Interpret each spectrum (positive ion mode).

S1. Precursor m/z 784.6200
95.0856 (7) [C7H11+]
97.1013 (5) [C7H13+]
109.1012 (5) [C8H13+]
184.0733 (100) [C5H15NO4P+]
185.0769 (4)
292.2999 (8) [C20H38N+]
339.2894 (19) [C21H39O3+]
367.3208 (5) [C23H43O3+]
390.2773 (11)
395.3520 (67) [C25H47O3+]
Interpretation: A weak lead: PE O-40:3, C45H86NO7P, [M+H]+. This scan alone may not settle the call. Estimated probability 0.61. Observed at 3785 s.

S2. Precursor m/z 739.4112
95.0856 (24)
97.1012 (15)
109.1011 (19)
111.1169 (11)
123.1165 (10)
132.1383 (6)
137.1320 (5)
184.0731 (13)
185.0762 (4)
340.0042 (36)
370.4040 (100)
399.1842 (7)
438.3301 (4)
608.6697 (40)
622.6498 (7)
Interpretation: Fragments with one fitting formula: 132.1383 C7H18NO+, 123.1165 C9H15+, 111.1169 C8H15+, 109.1011 C8H13+, 97.1012 C7H13+, 95.0856 C7H11+. Observed at 3782 s.

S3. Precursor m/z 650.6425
95.0857 (27) [C7H11+]
97.1011 (16) [C7H13+]
102.9924 (5)
109.1012 (22) [C8H13+]
111.1173 (12) [C8H15+]
121.1016 (9) [C9H13+]
123.1169 (15) [C9H15+]
135.1167 (8) [C10H15+]
137.0953 (5) [C9H13O+]
137.1318 (7) [C10H17+]
184.0737 (17)
240.1918 (5)
255.0780 (4)
266.2840 (71) [C18H36N+]
284.2943 (83) [C18H38NO+]
335.2381 (6)
342.3419 (6)
559.2477 (5)
560.6349 (5)
632.6257 (33)
632.7083 (20)
650.6405 (100) [C42H84NO3+ (precursor)]
Interpretation: Likely formula C42H83NO3 ([M+H]+, ion C42H84NO3+). Estimated probability 0.73. Observed at 3805 s.

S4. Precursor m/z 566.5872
267.2686 (100) [C18H35O+]
282.2794 (5) [C18H36NO+]
298.3105 (4) [C19H40NO+]
310.3106 (15) [C20H40NO+]
548.5742 (32) [C37H74NO+ (loss of H2O)]
Interpretation: Likely formula C37H75NO2 ([M+H]+, ion C37H76NO2+). This scan alone may not settle the call. Estimated probability 0.81. Observed at 3850 s.

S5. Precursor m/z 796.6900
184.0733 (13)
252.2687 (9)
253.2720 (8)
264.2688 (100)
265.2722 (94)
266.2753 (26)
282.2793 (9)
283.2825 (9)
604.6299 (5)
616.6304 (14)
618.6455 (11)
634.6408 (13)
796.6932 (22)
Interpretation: Precursor loses C6H10O5 to 634.6408, C6H12O6 to 616.6304. Observed at 3802 s.

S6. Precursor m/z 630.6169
250.2530 (12) [C17H32N+]
262.2529 (100) [C18H32N+]
264.2687 (27) [C18H34N+]
280.2636 (20) [C18H34NO+]
282.2793 (6) [C18H36NO+]
Interpretation: A weak lead: Cer 42:2;O2, C42H81NO3, [M+H-H2O]+. Estimated probability 0.65. Observed at 3870 s.

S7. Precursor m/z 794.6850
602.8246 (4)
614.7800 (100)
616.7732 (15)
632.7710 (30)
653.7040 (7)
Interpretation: The ion is C48H92NO7+. This scan alone may not settle the call. Some main peaks are unassigned, so the spectrum may be mixed. Observed at 3796 s.

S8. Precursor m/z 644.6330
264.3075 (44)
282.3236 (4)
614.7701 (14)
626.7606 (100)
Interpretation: The ion is C43H82NO2+. This scan alone may not settle the call. Some main peaks are unassigned, so the spectrum may be mixed. Observed at 3881 s.

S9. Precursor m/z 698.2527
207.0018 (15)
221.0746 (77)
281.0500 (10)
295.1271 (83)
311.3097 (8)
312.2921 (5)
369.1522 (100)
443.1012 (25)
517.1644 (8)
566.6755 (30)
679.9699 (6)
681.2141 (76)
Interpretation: Likely siloxane background ion. This scan alone may not settle the call. Estimated probability 0.93. Observed at 3810 s.

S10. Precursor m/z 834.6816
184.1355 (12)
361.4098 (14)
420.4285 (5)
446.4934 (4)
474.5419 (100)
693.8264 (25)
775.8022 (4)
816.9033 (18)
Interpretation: Ion formula probably C50H92NO8+. This scan alone may not settle the call. Observed at 3803 s.

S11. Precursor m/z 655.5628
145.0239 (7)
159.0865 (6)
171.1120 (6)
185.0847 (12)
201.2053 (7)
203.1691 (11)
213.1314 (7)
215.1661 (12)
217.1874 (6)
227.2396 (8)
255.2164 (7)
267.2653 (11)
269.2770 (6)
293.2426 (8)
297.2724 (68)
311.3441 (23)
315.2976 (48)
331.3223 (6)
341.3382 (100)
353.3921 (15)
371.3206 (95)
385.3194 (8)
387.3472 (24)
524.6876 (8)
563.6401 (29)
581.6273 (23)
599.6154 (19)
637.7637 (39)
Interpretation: The ion is C43H75O4+. This scan alone may not settle the call. Observed at 3788 s.

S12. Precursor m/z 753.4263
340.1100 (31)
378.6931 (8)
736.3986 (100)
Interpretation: Formula candidates: C37H61N4O12+, score 0.17; C49H57N2O5+, score 0.12. Precursor loses NH3 to 736.3986. Observed at 3855 s.

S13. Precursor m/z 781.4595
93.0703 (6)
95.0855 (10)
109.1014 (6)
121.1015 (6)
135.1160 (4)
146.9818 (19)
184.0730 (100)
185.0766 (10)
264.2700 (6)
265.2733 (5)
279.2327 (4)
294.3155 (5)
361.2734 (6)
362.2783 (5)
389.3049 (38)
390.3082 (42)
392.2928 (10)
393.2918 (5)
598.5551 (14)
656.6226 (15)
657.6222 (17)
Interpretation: Fragments with one fitting formula: 121.1015 C9H13+, 109.1014 C8H13+, 95.0855 C7H11+, 93.0703 C7H9+. Observed at 3846 s.

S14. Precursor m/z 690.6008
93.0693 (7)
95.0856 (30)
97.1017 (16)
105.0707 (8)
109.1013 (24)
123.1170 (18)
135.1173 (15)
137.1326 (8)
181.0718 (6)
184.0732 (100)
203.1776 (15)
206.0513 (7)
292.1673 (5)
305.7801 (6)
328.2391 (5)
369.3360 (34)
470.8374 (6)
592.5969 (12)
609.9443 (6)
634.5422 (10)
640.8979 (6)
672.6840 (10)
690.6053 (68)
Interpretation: Precursor loses C4H8 to 634.5422. Fragments with one fitting formula: 137.1326 C10H17+, 135.1173 C10H15+, 123.1170 C9H15+, 109.1013 C8H13+, 105.0707 C8H9+, 97.1017 C7H13+, 95.0856 C7H11+. Observed at 3828 s.

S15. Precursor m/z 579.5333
95.0857 (41) [C7H11+]
97.1013 (19) [C7H13+]
109.1013 (30) [C8H13+]
111.1170 (9) [C8H15+]
123.1169 (17) [C9H15+]
125.1326 (3) [C9H17+]
137.1325 (9) [C10H17+]
151.1481 (4) [C11H19+]
165.1637 (2) [C12H21+]
221.2265 (3) [C16H29+]
239.2370 (13) [C16H31O+]
249.2571 (2) [C18H33+]
267.2684 (8) [C18H35O+]
579.5346 (100) [C37H71O4+ (precursor)]
Interpretation: Ion formula probably C37H71O4+. Observed at 3787 s.

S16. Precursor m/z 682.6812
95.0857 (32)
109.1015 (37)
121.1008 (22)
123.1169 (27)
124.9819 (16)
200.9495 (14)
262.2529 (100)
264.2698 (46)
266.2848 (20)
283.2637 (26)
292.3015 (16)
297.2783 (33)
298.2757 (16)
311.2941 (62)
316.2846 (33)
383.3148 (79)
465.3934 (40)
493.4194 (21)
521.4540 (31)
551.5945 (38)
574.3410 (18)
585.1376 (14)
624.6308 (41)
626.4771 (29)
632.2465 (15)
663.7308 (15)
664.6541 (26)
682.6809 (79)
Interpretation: Fragments with one fitting formula: 123.1169 C9H15+, 121.1008 C9H13+, 109.1015 C8H13+, 95.0857 C7H11+. Observed at 3869 s.

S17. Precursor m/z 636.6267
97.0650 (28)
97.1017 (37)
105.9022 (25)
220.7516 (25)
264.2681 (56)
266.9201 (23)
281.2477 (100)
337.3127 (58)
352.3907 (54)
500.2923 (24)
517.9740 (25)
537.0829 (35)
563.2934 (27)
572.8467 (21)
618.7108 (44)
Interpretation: Ion formula probably C41H82NO3+. Observed at 3879 s.

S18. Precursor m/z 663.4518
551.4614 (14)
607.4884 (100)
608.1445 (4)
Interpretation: The ion is C42H64O4P+. This scan alone may not settle the call. Some main peaks are unassigned, so the spectrum may be mixed. Observed at 3838 s.

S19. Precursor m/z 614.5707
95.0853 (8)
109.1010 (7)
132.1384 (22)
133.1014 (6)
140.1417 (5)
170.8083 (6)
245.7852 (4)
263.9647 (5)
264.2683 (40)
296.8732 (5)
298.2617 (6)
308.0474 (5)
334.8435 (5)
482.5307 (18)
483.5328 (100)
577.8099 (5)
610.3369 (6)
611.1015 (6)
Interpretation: Ion formula probably C37H76NO5+. This scan alone may not settle the call. Observed at 3785 s.

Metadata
Species: Mus musculus; MERS coronavirus
Mass spectrometer: LTQ Orbitrap Velos
Study design: Lipidomics of lungs from hDPP4 transgenic mice infected with mouse-adapted icMERS-CoV at two doses, compared with mock-infected controls, sampled on days 2, 4 and 7. The study is part of a multi-omics compendium of host responses to viral infection.
Dose: 5x10^6 pfu
Method: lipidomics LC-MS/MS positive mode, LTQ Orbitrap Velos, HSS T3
Material: lung
Treatment: icMERS-CoV MA1 infection, 5x10^6 pfu
Strain: C57BL/6J-hDPP4
Time: day 7
Study: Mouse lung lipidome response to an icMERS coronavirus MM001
